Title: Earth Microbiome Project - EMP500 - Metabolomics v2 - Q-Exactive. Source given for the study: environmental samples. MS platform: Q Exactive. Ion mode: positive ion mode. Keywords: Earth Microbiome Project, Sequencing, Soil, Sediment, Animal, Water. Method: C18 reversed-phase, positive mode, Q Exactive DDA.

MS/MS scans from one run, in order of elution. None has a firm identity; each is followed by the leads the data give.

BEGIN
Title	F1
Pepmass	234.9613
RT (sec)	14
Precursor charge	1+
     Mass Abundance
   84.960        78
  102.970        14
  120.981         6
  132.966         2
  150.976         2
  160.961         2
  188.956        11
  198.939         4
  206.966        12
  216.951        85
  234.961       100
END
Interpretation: Reads as inorganic or metal-containing ion. (p = 0.80)

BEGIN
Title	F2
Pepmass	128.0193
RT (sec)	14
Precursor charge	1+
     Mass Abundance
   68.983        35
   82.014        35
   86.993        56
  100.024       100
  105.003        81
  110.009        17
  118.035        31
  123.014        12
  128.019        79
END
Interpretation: Reads as magnesium adduct ion (MgC3H6NO3+). (p = 0.73)

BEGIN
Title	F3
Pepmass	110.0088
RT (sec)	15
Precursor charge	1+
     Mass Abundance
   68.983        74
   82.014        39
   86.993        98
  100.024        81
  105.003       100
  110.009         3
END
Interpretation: Reads as magnesium adduct ion (MgC3H4NO2+). (p = 0.97)

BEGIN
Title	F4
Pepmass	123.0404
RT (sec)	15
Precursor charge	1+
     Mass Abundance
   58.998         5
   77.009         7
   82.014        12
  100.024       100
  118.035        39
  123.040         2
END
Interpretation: Reads as magnesium adduct ion (MgC4H7N2O+). (p = 0.89)

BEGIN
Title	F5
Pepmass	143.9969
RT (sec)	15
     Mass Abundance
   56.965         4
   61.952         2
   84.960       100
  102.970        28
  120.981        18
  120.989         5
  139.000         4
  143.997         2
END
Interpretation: Reads as inorganic or metal-containing ion. (p = 0.80)

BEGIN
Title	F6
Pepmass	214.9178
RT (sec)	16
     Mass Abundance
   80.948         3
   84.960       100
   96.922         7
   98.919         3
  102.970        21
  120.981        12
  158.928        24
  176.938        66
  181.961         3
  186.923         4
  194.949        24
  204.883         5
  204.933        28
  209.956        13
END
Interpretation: Reads as inorganic or metal-containing ion. (p = 0.80)

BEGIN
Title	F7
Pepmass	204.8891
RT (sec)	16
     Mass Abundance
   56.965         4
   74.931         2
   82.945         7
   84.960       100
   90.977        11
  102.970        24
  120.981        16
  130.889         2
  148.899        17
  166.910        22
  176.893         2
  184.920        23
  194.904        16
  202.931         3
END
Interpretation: Reads as inorganic or metal-containing ion. (p = 0.80)

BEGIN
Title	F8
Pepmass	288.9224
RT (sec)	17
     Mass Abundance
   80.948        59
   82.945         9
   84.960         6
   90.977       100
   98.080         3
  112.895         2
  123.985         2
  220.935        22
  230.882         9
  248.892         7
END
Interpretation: Reads as inorganic or metal-containing ion. (p = 0.80)

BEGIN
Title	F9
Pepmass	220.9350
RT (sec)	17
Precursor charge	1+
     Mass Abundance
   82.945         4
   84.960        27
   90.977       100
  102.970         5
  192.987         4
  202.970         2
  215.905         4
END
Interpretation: Reads as inorganic or metal-containing ion. (p = 0.80)

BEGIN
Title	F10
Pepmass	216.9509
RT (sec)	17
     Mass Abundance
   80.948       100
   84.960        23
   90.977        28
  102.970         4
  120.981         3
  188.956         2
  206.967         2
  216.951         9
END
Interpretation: Reads as inorganic or metal-containing ion. (p = 0.80)

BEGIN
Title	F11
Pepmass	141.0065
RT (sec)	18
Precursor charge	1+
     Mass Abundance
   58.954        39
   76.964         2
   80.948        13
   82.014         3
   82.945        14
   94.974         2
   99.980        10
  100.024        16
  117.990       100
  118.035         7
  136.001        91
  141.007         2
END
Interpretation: Reads as magnesium adduct ion (MgC4H6N2Cl+). (p = 0.69)

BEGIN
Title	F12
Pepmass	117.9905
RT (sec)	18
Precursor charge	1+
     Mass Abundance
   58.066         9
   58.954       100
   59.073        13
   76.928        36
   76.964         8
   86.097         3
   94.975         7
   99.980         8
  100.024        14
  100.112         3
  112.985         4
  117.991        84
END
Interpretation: Reads as magnesium adduct ion (MgC2H5NOCl+). (p = 0.74)

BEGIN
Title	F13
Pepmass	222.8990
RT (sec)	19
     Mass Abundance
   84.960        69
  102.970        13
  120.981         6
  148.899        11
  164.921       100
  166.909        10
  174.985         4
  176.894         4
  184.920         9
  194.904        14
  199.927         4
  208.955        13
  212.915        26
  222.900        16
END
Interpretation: Reads as inorganic or metal-containing ion. (p = 0.80)

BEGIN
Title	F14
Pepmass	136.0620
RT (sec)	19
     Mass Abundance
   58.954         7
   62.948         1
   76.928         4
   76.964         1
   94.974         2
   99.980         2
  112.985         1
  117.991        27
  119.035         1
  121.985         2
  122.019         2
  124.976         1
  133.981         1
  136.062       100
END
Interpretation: Ion formula C5H6N5+; adduct and structure open.

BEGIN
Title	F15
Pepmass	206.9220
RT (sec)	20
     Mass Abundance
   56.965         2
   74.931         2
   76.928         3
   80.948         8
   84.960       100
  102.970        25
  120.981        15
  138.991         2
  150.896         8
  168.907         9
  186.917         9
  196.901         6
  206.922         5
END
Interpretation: Reads as inorganic or metal-containing ion. (p = 0.65)

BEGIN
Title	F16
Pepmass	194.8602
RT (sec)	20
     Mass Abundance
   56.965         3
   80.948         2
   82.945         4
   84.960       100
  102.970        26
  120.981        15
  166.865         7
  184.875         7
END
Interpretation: Reads as inorganic or metal-containing ion. (p = 0.80)

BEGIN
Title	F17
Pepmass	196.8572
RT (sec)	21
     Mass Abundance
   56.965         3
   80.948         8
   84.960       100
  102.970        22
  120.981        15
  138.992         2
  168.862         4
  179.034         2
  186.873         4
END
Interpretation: Reads as inorganic or metal-containing ion. (p = 0.80)

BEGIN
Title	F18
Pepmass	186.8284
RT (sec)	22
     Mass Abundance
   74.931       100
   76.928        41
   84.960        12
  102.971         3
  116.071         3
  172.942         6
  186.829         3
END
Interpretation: Reads as inorganic or metal-containing ion. (p = 0.80)

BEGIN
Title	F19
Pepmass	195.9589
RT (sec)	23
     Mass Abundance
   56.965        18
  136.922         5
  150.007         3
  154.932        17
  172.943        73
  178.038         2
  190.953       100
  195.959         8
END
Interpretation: Reads as inorganic or metal-containing ion. (p = 0.80)

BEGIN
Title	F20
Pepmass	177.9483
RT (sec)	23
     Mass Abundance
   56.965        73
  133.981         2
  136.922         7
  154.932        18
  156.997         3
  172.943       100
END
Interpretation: Reads as inorganic or metal-containing ion. (p = 0.80)

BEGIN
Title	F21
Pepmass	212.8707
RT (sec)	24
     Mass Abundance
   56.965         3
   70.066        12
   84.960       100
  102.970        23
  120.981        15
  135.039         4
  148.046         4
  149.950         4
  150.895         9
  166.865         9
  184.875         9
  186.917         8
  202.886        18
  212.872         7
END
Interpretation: Reads as inorganic or metal-containing ion. (p = 0.80)

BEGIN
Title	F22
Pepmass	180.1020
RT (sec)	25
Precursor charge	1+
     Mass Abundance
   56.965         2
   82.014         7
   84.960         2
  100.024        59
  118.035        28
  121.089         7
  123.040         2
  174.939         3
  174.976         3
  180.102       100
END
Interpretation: Ion formula C10H14NO2+; adduct and structure open. A better scan would help confirm this.

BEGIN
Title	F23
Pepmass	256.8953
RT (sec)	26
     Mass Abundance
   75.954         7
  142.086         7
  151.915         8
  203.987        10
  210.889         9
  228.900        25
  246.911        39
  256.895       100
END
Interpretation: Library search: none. No confident formula. Neutral losses: CO to 228.900, CH2O2 to 210.889.

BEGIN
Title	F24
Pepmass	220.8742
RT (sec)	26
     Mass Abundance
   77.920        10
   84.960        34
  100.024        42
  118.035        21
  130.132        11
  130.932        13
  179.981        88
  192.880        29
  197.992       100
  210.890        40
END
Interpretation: Reads as inorganic or metal-containing ion. (p = 0.80)

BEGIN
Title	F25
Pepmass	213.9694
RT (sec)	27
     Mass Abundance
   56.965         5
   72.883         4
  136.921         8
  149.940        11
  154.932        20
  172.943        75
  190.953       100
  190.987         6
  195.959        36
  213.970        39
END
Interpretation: Reads as inorganic or metal-containing ion. (p = 0.80)

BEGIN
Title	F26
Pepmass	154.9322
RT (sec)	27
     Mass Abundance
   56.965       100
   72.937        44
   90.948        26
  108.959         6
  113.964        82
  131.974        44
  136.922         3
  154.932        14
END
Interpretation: Reads as inorganic or metal-containing ion. (p = 0.80)

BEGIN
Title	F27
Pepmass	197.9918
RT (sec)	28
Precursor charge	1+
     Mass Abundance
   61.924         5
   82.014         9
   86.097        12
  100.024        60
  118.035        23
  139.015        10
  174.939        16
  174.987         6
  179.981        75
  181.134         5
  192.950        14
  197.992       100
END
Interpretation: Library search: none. No confident formula. Neutral losses: H2O to 179.981, SO3 to 118.035.

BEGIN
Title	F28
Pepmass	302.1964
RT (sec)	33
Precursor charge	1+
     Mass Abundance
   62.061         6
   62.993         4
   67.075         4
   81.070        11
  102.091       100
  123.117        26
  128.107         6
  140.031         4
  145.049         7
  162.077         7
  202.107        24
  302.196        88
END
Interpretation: Tentatively CC1(C)CC(OC(=O)CCC(=O)O)CC(C)(C)N1CCO or a related isomer (C15H27NO5, [M+H]+). (p = 0.51).
Fragment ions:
- 302.196: C15H28NO5+ (precursor)
- 202.107: C9H16NO4+
- 162.077: C6H12NO4+
- 145.049: C6H9O4+
- 128.107: C7H14NO+
- 123.117: C9H15+
- 102.091: C5H12NO+
- 81.070: C6H9+
- 62.061: C2H8NO+
Structure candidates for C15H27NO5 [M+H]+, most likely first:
- 0.30 CC1(C)CC(O)CC(C)(C)N1CCOC(=O)CCC(=O)O
- 0.30 CC1(C)CC(OC(=O)CCC(=O)O)CC(C)(C)N1CCO
- 0.40 something else

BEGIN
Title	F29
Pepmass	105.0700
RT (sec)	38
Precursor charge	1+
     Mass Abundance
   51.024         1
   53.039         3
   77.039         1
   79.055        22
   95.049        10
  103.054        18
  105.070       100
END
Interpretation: Ion formula C8H9+; adduct and structure open.
